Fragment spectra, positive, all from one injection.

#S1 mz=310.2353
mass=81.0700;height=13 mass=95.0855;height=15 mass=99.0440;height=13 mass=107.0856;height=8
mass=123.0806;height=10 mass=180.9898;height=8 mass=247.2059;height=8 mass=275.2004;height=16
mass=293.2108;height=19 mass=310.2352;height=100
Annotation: Ion formula C16H33NNaO3+; adduct and structure open. Another ion of the same compound would help confirm this. RT 4.8 min.

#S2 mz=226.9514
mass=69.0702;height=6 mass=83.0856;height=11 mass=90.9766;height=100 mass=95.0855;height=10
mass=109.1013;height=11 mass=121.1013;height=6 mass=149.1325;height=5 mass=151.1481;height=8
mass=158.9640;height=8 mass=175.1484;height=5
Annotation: Likely salt cluster ion: C3H3O6Na4+. RT 4.8 min.

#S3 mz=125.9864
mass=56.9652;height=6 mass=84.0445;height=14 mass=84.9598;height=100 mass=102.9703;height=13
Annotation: Likely calcium adduct ion: CaC3H4NO2+. RT 4.8 min.

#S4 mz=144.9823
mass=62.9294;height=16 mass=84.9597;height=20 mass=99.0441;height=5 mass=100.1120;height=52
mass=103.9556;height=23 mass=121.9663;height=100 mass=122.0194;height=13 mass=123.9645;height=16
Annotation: Likely inorganic or metal-containing ion. This scan alone may not settle the call. RT 4.9 min.

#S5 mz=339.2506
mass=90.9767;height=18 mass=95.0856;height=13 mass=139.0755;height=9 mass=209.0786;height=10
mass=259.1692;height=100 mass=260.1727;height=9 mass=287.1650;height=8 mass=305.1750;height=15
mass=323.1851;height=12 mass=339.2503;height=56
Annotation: Best ion formula, uncertain: C18H36NaO4+. This scan alone may not settle the call. RT 4.9 min.

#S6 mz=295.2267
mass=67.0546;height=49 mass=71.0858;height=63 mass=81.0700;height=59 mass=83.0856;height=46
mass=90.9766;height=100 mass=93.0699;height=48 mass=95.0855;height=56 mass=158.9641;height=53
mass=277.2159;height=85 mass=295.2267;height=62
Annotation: Losses from the precursor: H2O to 277.2159. C18H31O3+; most likely C18H30O3 as [M+H]+. No structure assigned. RT 4.9 min.

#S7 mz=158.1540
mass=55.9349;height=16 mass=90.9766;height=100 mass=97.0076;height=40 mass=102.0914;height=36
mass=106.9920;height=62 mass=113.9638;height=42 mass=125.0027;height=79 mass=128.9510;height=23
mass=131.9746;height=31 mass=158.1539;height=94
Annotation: Losses from the precursor: C4H8 to 102.0914. Best ion formula, uncertain: C9H20NO+. Some main peaks are unassigned, so the spectrum may be mixed. RT 4.9 min.

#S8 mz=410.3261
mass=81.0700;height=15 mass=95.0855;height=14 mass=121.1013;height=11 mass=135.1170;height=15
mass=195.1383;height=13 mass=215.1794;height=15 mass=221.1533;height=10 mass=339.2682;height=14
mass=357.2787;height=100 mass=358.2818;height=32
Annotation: Likely Deoxycholic acid, CC(CCC(=O)O)C1CCC2C3CCC4CC(O)CCC4(C)C3CC(O)C12C or a close isomer (C24H40O4, [M+NH4]+). RT 4.9 min.
Structure candidates for C24H40O4 [M+NH4]+, most likely first: Deoxycholic acid, CC(CCC(=O)O)C1CCC2C3CCC4CC(O)CCC4(C)C3CC(O)C12C: 0.41; Hyodeoxycholic acid, CC(CCC(=O)O)C1CCC2C3CC(O)C4CC(O)CCC4(C)C3CCC12C: 0.08; ChenoDeoxyCholic acid, CC(CCC(=O)O)C1CCC2C3C(O)CC4CC(O)CCC4(C)C3CCC12C: 0.08; CC(CCC(=O)O)C1CCC2C3CCC4CC(O)CCC4(C)C3C(O)CC12C: 0.04; 11beta,12beta-Dihydroxy-5beta-cholan-24-oic Acid, CC(CCC(=O)O)C1CCC2C3CCC4CCCCC4(C)C3C(O)C(O)C12C: 0.04; not listed: 0.35

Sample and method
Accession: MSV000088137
